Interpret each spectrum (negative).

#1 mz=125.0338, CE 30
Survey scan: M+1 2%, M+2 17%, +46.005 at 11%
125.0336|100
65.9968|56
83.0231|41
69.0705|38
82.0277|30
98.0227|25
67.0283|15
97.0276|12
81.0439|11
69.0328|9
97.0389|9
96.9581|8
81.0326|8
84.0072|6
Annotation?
Precursor loses HCN to 98.0227, C2H2O to 83.0231, HNCO to 82.0277, CO2 to 81.0439. Formula: undetermined. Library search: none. Retention 558 s.

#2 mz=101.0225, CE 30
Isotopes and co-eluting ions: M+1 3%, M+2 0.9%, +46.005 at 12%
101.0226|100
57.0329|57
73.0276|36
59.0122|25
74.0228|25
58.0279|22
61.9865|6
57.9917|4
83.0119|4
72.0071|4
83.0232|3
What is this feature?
Precursor loses CO to 73.0276, C2H2O to 59.0122, CO2 to 57.0329. Formula: undetermined. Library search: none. Retention 553 s.

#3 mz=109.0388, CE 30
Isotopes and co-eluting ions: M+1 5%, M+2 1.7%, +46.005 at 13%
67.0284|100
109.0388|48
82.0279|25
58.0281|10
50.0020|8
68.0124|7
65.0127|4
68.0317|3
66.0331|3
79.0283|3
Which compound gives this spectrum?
Precursor loses HCN to 82.0279, C2H2O to 67.0284. Formula: undetermined. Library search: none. Retention 553 s.

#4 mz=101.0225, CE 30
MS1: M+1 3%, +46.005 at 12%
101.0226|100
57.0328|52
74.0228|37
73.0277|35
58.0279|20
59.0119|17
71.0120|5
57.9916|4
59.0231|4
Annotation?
Precursor loses CO to 73.0277, C2H2O to 59.0119, CO2 to 57.0328. Formula: undetermined. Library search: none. Retention 559 s.

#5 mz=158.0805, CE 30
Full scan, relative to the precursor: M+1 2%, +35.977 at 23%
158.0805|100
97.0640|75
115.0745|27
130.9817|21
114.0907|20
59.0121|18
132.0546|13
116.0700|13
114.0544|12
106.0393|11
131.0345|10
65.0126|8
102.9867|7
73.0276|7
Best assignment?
Precursor loses C2H2O to 116.0700, HNCO to 115.0745, CO2 to 114.0907. Formula: undetermined. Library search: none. Retention 558 s.

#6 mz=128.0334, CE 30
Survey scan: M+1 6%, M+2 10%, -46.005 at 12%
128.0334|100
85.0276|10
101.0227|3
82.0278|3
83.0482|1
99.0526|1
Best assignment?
Precursor loses HCN to 101.0227, HNCO to 85.0276, CH2O2 to 82.0278. Formula: undetermined. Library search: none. Retention 563 s.

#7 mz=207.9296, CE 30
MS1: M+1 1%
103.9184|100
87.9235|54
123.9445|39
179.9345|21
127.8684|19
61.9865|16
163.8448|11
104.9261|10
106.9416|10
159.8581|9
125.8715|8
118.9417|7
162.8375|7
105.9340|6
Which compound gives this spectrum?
Likely inorganic or metal-containing ion. (p = 0.80). Retention 560 s.

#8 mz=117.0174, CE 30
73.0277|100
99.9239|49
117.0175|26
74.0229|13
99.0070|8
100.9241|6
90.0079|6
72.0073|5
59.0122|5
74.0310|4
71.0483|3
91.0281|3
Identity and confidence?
Likely inorganic or metal-containing ion. A better scan would help confirm this. (p = 0.78) The spectrum may be mixed. Retention 560 s.

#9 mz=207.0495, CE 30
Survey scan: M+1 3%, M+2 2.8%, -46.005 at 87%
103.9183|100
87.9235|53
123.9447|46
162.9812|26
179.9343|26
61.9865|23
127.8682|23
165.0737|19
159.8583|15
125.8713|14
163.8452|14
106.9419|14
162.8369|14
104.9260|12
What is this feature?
Likely inorganic or metal-containing ion. (p = 0.80). Retention 557 s.

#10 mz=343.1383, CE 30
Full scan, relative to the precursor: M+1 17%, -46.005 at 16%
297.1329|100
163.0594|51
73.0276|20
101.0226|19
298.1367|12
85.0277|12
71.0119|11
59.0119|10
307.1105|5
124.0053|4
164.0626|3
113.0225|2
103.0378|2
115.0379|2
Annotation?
Composition C16H23O8-; not identified further. A better scan would help confirm this. (p = 0.96). Retention 555 s.
Annotated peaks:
  163.0594 C6H11O5-
  297.1329 C15H21O6- loss of CH2O2

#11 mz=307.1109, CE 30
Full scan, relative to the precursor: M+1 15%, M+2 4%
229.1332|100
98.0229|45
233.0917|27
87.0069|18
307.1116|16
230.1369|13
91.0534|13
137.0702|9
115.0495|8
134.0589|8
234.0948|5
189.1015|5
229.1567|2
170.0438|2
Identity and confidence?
[M-H]- of C15H20N2O3S; best candidate, uncertain: benzylpenilloic acid, CC1(C)SC(CNC(=O)Cc2ccccc2)NC1C(=O)O. A better scan would help confirm this. (p = 0.69). Retention 555 s.
Ranked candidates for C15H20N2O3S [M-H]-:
  benzylpenilloic acid, CC1(C)SC(CNC(=O)Cc2ccccc2)NC1C(=O)O 69%
  other 31%
Annotated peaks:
  115.0495 C4H7N2O2-
  137.0702 C7H9N2O-
  189.1015 C11H13N2O-
  229.1332 C14H17N2O- loss of CH2O2S
  233.0917 C12H13N2O3- loss of C3H6S
  307.1116 C15H19N2O3S- precursor

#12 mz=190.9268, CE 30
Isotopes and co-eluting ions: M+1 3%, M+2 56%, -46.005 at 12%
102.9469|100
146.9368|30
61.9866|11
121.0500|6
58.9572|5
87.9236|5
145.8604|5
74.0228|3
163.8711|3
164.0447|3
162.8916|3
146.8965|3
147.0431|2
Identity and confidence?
Likely inorganic or metal-containing ion. (p = 0.80). Retention 557 s.

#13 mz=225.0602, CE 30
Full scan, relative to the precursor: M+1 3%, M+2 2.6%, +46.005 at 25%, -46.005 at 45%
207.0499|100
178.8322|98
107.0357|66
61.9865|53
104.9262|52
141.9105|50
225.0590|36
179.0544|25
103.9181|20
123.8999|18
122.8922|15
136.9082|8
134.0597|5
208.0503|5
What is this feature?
Likely inorganic or metal-containing ion. (p = 0.80). Retention 553 s.

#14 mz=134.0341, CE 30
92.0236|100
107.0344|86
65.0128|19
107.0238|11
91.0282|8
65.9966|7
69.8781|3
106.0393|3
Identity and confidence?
Precursor loses C2H2O to 92.0236. Formula: undetermined. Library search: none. The spectrum may be mixed. Retention 558 s.

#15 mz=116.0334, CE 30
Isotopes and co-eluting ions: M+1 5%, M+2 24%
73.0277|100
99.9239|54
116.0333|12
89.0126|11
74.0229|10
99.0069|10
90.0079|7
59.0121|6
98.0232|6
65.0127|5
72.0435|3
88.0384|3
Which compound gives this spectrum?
Precursor loses C2H2O to 74.0229, HNCO to 73.0277. Formula: undetermined. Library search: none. Retention 563 s.

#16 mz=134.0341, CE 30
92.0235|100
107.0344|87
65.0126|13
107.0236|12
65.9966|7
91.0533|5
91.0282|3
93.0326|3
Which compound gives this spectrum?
Precursor loses C2H2O to 92.0235. Formula: undetermined. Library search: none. The spectrum may be mixed. Retention 552 s.

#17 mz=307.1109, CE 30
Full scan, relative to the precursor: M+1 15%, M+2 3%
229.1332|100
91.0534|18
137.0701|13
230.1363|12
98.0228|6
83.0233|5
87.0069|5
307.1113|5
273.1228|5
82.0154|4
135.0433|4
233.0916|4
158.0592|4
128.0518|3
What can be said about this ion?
[M-H]- of C15H20N2O3S, probably benzylpenilloic acid, CC1(C)SC(CNC(=O)Cc2ccccc2)NC1C(=O)O. A better scan would help confirm this. (p = 0.73). Retention 561 s.
Ranked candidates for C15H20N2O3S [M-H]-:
  benzylpenilloic acid, CC1(C)SC(CNC(=O)Cc2ccccc2)NC1C(=O)O 73%
  other 27%
Annotated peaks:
  137.0701 C7H9N2O-
  229.1332 C14H17N2O- loss of CH2O2S
  273.1228 C15H17N2O3- loss of H2S
  307.1113 C15H19N2O3S- precursor

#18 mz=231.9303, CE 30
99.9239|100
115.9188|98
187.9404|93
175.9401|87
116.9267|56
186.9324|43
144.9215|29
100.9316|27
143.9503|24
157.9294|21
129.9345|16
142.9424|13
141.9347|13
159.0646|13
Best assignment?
Likely inorganic or metal-containing ion. (p = 0.80). Retention 558 s.

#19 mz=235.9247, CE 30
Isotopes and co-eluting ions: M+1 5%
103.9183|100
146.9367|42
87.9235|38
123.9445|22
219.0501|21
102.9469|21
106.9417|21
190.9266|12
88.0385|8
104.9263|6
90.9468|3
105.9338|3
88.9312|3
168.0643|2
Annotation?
Likely inorganic or metal-containing ion. (p = 0.80). Retention 562 s.

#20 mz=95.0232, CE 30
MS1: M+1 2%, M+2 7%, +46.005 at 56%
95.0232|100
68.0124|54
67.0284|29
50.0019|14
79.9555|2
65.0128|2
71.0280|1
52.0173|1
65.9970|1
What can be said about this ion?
Precursor loses HCN to 68.0124, CO to 67.0284, CH3NO to 50.0019. Formula: undetermined. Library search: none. Retention 555 s.

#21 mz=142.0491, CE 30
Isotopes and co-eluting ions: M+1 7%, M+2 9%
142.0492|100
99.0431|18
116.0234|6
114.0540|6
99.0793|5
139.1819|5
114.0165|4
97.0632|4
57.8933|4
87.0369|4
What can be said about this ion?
Precursor loses CO to 114.0540, C2H4 to 114.0165, HNCO to 99.0431. Formula: undetermined. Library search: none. Retention 556 s.

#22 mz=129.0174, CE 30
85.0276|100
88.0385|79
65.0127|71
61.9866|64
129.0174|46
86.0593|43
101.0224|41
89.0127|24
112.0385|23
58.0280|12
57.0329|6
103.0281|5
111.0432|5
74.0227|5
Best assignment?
Precursor loses CO to 101.0224, CO2 to 85.0276. Formula: undetermined. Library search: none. The spectrum may be mixed. Retention 554 s.

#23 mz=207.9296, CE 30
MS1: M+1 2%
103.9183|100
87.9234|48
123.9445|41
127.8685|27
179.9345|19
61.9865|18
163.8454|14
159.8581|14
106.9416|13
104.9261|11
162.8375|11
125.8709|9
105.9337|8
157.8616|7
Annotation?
Likely inorganic or metal-containing ion. (p = 0.80). Retention 554 s.

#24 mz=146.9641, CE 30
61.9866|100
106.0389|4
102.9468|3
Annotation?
Likely inorganic or metal-containing ion. A better scan would help confirm this. (p = 0.78). Retention 559 s.

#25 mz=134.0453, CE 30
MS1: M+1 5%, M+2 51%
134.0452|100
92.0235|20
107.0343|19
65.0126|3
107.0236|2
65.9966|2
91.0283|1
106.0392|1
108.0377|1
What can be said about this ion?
Ion formula probably C4H8NO4-. Possibly formed in the source. Retention 555 s.

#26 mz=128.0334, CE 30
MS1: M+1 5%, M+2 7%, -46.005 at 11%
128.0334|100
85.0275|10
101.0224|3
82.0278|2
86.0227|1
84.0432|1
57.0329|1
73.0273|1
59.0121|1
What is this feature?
Precursor loses HCN to 101.0224, HNCO to 85.0275, CH2O2 to 82.0278. Formula: undetermined. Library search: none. Retention 557 s.

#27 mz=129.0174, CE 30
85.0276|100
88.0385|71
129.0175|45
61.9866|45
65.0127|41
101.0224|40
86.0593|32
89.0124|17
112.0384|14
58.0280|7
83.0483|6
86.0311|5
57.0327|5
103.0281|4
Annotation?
Precursor loses CO to 101.0224, CO2 to 85.0276. Formula: undetermined. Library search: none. The spectrum may be mixed. Retention 560 s.

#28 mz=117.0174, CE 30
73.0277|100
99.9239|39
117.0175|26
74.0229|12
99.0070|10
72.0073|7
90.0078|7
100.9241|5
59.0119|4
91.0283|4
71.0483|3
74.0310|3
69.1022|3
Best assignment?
Likely inorganic or metal-containing ion. A better scan would help confirm this. (p = 0.78) The spectrum may be mixed. Retention 554 s.

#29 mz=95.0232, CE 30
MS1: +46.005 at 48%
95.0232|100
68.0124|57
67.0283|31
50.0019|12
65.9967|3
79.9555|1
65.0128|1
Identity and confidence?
Precursor loses HCN to 68.0124, CO to 67.0283, CH3NO to 50.0019. Formula: undetermined. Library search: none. Retention 562 s.

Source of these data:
Organism: Homo sapiens
Sample metadata: material: colorectal cancer cells; method: negative mode, HSS T3 reversed phase; strain: RKO; time: 72 h pyruvate deprivation; treatment: nicotinamide 10 mM for 6 h, then pyruvate deprivation; genotype: wild type (negative control shRNA)
Title: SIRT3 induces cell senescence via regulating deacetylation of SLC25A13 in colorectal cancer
